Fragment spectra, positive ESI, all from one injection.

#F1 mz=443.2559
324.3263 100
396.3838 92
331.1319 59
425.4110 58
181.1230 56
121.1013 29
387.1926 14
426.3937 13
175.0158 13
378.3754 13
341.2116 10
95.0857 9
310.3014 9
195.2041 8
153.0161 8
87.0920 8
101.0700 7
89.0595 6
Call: Precursor loses C4H8 to 387.1926. By mass alone: 121.1013 C9H13+, 95.0857 C7H11+, 89.0595 C4H9O2+, 87.0920 C4H11N2+. No formula scored well. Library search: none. Elutes at 10.6 min.

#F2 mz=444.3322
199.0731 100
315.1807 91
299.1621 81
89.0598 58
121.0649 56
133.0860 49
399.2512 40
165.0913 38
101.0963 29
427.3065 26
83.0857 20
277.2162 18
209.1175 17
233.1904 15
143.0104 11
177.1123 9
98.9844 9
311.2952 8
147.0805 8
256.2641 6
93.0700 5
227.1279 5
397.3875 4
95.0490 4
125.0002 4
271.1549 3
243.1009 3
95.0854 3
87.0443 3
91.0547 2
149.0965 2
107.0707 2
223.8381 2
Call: Composition C24H46NO6+; not identified further. Likely class: Benzene and substituted derivatives. Elutes at 10.5 min.
Annotated peaks: m/z 83.0857 C6H11+ | m/z 93.0700 C7H9+ | m/z 101.0963 C6H13O+ | m/z 121.0649 C8H9O+ | m/z 147.0805 C10H11O+ | m/z 165.0913 C10H13O2+ | m/z 209.1175 C12H17O3+ | m/z 227.1279 C12H19O4+ | m/z 233.1904 C16H25O+ | m/z 256.2641 C16H34NO+ loss of C8H12O5 | m/z 311.2952 C20H39O2+ loss of C4H7NO4 | m/z 315.1807 C16H27O6+ loss of C8H19N | m/z 427.3065 C24H43O6+ loss of NH3

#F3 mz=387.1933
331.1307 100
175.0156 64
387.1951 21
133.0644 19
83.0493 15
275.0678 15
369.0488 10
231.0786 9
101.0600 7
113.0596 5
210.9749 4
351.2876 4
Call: Ion formula probably C21H27N2O5+. A better scan would help confirm this. Elutes at 10.6 min.

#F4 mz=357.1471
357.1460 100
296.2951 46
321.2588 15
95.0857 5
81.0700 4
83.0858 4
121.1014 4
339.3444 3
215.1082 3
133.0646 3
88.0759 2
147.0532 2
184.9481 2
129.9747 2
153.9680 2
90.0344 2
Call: By mass alone: 121.1014 C9H13+, 95.0857 C7H11+, 88.0759 C4H10NO+, 83.0858 C6H11+, 81.0700 C6H9+. No formula scored well. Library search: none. Elutes at 10.4 min.

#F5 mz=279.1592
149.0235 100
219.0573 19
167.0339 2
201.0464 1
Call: C16H23O4+; most likely C16H22O4 as [M+H]+. No structure assigned. Elutes at 10.6 min.
Chance of each structure for C16H22O4 [M+H]+: 0.30 Diisobutyl phthalate, CC(C)COC(=O)c1ccccc1C(=O)OCC(C)C | 0.07 Dibutyl phthalate, CCCCOC(=O)c1ccccc1C(=O)OCCCC | 0.03 MEHP, CCCCC(CC)COC(=O)c1ccccc1C(=O)O | 0.03 Octyl hydrogen phthalate, CCCCCCCCOC(=O)c1ccccc1C(=O)O | 0.57 not listed
Annotated peaks: m/z 149.0235 C8H5O3+ loss of C8H18O

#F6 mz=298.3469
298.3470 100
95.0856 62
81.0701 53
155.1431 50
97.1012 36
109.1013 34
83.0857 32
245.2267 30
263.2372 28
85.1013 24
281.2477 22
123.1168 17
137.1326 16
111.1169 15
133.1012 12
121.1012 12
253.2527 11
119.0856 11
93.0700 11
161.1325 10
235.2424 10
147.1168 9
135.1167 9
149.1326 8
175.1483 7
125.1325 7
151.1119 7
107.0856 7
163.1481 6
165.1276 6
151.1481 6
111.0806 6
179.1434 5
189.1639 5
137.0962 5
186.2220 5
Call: Ion formula probably C20H44N+. Elutes at 10.6 min.

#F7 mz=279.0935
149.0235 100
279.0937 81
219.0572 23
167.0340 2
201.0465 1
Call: Composition C18H16OP+; not identified further. A better scan would help confirm this. Much of the strong signal is not assigned to this ion. Elutes at 10.6 min.

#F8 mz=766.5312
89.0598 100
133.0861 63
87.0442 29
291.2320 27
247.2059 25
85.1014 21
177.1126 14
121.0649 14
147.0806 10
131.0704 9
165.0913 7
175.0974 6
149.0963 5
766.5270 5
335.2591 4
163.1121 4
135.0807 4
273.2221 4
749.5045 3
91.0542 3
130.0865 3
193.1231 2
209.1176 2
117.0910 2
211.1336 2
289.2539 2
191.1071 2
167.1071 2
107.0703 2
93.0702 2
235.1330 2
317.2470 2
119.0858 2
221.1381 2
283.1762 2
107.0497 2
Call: [M+NH4]+ of C39H72O13; a weak lead is CCCCCCCCCc1ccc(OCCOCCOCCOCCOCCOCCOCCOCCOCCOCCOCCOCCO)cc1 or something close to it. Elutes at 10.6 min.
Chance of each structure for C39H72O13 [M+NH4]+: 0.33 CCCCCCCCCc1ccc(OCCOCCOCCOCCOCCOCCOCCOCCOCCOCCOCCOCCO)cc1 | 0.04 CCCCCCC(C)(C)c1ccc(OCCOCCOCCOCCOCCOCCOCCOCCOCCOCCOCCOCCO)cc1 | 0.63 not listed
Annotated peaks: m/z 85.1014 C6H13+ | m/z 87.0442 C4H7O2+ | m/z 89.0598 C4H9O2+ | m/z 121.0649 C8H9O+ | m/z 131.0704 C6H11O3+ | m/z 133.0861 C6H13O3+ | m/z 135.0807 C9H11O+ | m/z 147.0806 C10H11O+ | m/z 149.0963 C10H13O+ | m/z 163.1121 C11H15O+ | m/z 165.0913 C10H13O2+ | m/z 175.0974 C8H15O4+ | m/z 177.1126 C8H17O4+ | m/z 247.2059 C17H27O+ | m/z 291.2320 C19H31O2+ | m/z 335.2591 C21H35O3+ | m/z 766.5270 precursor

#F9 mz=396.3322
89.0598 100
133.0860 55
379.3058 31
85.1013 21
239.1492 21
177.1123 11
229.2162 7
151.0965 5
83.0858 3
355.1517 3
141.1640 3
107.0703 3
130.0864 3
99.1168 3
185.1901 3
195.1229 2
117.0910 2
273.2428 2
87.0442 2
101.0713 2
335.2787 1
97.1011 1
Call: [M+NH4]+ of C20H42O6; a weak lead is 2-[2-[2-[2-(2-decoxyethoxy)ethoxy]ethoxy]ethoxy]ethanol, CCCCCCCCCCOCCOCCOCCOCCOCCO or something close to it. Elutes at 10.4 min.
Chance of each structure for C20H42O6 [M+NH4]+: 0.51 2-[2-[2-[2-(2-decoxyethoxy)ethoxy]ethoxy]ethoxy]ethanol, CCCCCCCCCCOCCOCCOCCOCCOCCO | 0.06 CCCCC(C)CCCCOCCOCCOCCOCCOCCO | 0.05 CCCCCCC(C)CCOCCOCCOCCOCCOCCO | 0.04 CC(C)CCCCCCCOCCOCCOCCOCCOCCO | 0.04 CCCCCC(C)CCCOCCOCCOCCOCCOCCO | 0.30 not listed
Annotated peaks: m/z 85.1013 C6H13+ | m/z 89.0598 C4H9O2+ | m/z 133.0860 C6H13O3+ | m/z 151.0965 C6H15O4+ | m/z 177.1123 C8H17O4+ | m/z 239.1492 C10H23O6+ loss of C10H23N | m/z 379.3058 C20H43O6+ loss of NH3

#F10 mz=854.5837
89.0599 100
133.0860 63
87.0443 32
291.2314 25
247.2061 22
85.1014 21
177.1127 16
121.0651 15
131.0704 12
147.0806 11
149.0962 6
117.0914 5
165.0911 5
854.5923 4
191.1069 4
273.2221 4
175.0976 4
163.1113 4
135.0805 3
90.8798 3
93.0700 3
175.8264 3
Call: [M+NH4]+ of C43H80O15; a weak lead is CCCCCCCCCc1ccc(OCCOCCOCCOCCOCCOCCOCCOCCOCCOCCOCCOCCOCCOCCO)cc1 or something close to it. Elutes at 10.6 min.
Chance of each structure for C43H80O15 [M+NH4]+: 0.33 CCCCCCCCCc1ccc(OCCOCCOCCOCCOCCOCCOCCOCCOCCOCCOCCOCCOCCOCCO)cc1 | 0.06 CCC(C)CCC(CC)c1ccc(OCCOCCOCCOCCOCCOCCOCCOCCOCCOCCOCCOCCOCCOCCO)cc1 | 0.04 CCCCCCC(C)(C)c1ccc(OCCOCCOCCOCCOCCOCCOCCOCCOCCOCCOCCOCCOCCOCCO)cc1 | 0.57 not listed
Annotated peaks: m/z 85.1014 C6H13+ | m/z 87.0443 C4H7O2+ | m/z 89.0599 C4H9O2+ | m/z 117.0914 C6H13O2+ | m/z 121.0651 C8H9O+ | m/z 131.0704 C6H11O3+ | m/z 133.0860 C6H13O3+ | m/z 147.0806 C10H11O+ | m/z 149.0962 C10H13O+ | m/z 165.0911 C10H13O2+ | m/z 177.1127 C8H17O4+ | m/z 191.1069 C12H15O2+ | m/z 247.2061 C17H27O+ | m/z 273.2221 C19H29O+ | m/z 291.2314 C19H31O2+ | m/z 854.5923 precursor

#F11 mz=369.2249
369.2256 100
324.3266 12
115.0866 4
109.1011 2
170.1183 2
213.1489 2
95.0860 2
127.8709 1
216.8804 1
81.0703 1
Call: Composition C18H34NaO6+; not identified further. This ion alone may not settle the call. Elutes at 10.5 min.

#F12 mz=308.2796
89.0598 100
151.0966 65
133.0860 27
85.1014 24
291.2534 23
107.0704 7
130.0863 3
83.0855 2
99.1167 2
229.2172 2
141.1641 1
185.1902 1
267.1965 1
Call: [M+NH4]+ of C16H34O4; a weak lead is 2-[2-(2-decoxyethoxy)ethoxy]ethanol, CCCCCCCCCCOCCOCCOCCO or something close to it. Elutes at 10.4 min.
Chance of each structure for C16H34O4 [M+NH4]+: 0.56 2-[2-(2-decoxyethoxy)ethoxy]ethanol, CCCCCCCCCCOCCOCCOCCO | 0.11 2-[2-[2-(8-methylnonoxy)ethoxy]ethoxy]ethanol, CC(C)CCCCCCCOCCOCCOCCO | 0.33 not listed
Annotated peaks: m/z 85.1014 C6H13+ | m/z 107.0704 C4H11O3+ | m/z 151.0966 C6H15O4+ loss of C10H23N | m/z 291.2534 C16H35O4+ loss of NH3

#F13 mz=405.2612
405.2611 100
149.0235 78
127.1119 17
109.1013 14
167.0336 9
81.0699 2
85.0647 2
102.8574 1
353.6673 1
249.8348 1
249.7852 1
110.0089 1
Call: By mass alone: 127.1119 C8H15O+, 109.1013 C8H13+. Tentative formulas, best first: C22H38NaO5+, score 0.22. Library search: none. Elutes at 10.5 min.

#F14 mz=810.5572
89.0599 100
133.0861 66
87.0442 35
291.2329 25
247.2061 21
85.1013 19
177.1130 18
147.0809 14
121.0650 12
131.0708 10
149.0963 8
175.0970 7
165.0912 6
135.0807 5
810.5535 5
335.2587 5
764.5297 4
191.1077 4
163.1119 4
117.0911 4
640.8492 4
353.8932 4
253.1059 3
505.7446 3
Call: [M+NH4]+ of C41H76O14; a weak lead is CCCCCCCCCc1ccc(OCCOCCOCCOCCOCCOCCOCCOCCOCCOCCOCCOCCOCCO)cc1 or something close to it. Elutes at 10.6 min.
Chance of each structure for C41H76O14 [M+NH4]+: 0.23 CCCCCCCCCc1ccc(OCCOCCOCCOCCOCCOCCOCCOCCOCCOCCOCCOCCOCCO)cc1 | 0.05 CCCCCCC(C)(C)c1ccc(OCCOCCOCCOCCOCCOCCOCCOCCOCCOCCOCCOCCOCCO)cc1 | 0.05 CCC(C)CCC(CC)c1ccc(OCCOCCOCCOCCOCCOCCOCCOCCOCCOCCOCCOCCOCCO)cc1 | 0.03 CCCCCC(C)(CC)c1ccc(OCCOCCOCCOCCOCCOCCOCCOCCOCCOCCOCCOCCOCCO)cc1 | 0.64 not listed
Annotated peaks: m/z 85.1013 C6H13+ | m/z 87.0442 C4H7O2+ | m/z 89.0599 C4H9O2+ | m/z 121.0650 C8H9O+ | m/z 131.0708 C6H11O3+ | m/z 133.0861 C6H13O3+ | m/z 135.0807 C9H11O+ | m/z 147.0809 C10H11O+ | m/z 149.0963 C10H13O+ | m/z 163.1119 C11H15O+ | m/z 165.0912 C10H13O2+ | m/z 175.0970 C8H15O4+ | m/z 177.1130 C8H17O4+ | m/z 191.1077 C12H15O2+ | m/z 247.2061 C17H27O+ | m/z 291.2329 C19H31O2+ | m/z 335.2587 C21H35O3+ | m/z 810.5535 precursor

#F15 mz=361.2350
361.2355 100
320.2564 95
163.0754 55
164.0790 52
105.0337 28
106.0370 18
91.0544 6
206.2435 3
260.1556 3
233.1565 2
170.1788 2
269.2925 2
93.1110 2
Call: Composition C20H34NaO4+; not identified further. A better scan would help confirm this. Elutes at 10.5 min.

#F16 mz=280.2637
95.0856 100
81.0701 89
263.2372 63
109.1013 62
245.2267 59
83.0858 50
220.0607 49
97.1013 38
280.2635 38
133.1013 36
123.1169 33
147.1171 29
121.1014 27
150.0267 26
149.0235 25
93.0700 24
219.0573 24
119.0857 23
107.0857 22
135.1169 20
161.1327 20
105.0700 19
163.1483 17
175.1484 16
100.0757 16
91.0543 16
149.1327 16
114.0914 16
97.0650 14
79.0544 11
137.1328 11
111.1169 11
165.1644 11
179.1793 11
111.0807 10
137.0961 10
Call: Probably FA 18:2 amide, C18H33NO, as [M+H]+. Elutes at 10.6 min.
Annotated peaks: m/z 79.0544 C6H7+ | m/z 81.0701 C6H9+ loss of C12H25NO | m/z 83.0858 C6H11+ loss of C12H23NO | m/z 91.0543 C7H7+ loss of C11H27NO | m/z 93.0700 C7H9+ loss of C11H25NO | m/z 95.0856 C7H11+ loss of C11H23NO | m/z 97.0650 C6H9O+ loss of C12H25N | m/z 97.1013 C7H13+ loss of C11H21NO | m/z 100.0757 C5H10NO+ loss of C13H24 | m/z 105.0700 C8H9+ loss of C10H25NO | m/z 107.0857 C8H11+ loss of C10H23NO | m/z 109.1013 C8H13+ loss of C10H21NO | m/z 111.0807 C7H11O+ loss of C11H23N | m/z 111.1169 C8H15+ loss of C10H19NO | m/z 114.0914 C6H12NO+ loss of C12H22 | m/z 119.0857 C9H11+ loss of C9H23NO | m/z 121.1014 C9H13+ loss of C9H21NO | m/z 123.1169 C9H15+ loss of C9H19NO | m/z 133.1013 C10H13+ loss of C8H21NO | m/z 135.1169 C10H15+ loss of C8H19NO | m/z 137.0961 C9H13O+ loss of C9H21N | m/z 137.1328 C10H17+ loss of C8H17NO | m/z 147.1171 C11H15+ loss of C7H19NO | m/z 149.1327 C11H17+ loss of C7H17NO | m/z 163.1483 C12H19+ loss of C6H15NO | m/z 165.1644 C12H21+ loss of C6H13NO | m/z 179.1793 C13H23+ loss of C5H11NO | m/z 245.2267 C18H29+ loss of H2O + NH3 | m/z 263.2372 C18H31O+ loss of NH3 | m/z 280.2635 precursor

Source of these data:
Instrument: Q Exactive
This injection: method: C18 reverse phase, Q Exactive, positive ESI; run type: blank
Project: Lab ETNP 2017 and 2018
Tags: DOM, marine metabolomes
MassIVE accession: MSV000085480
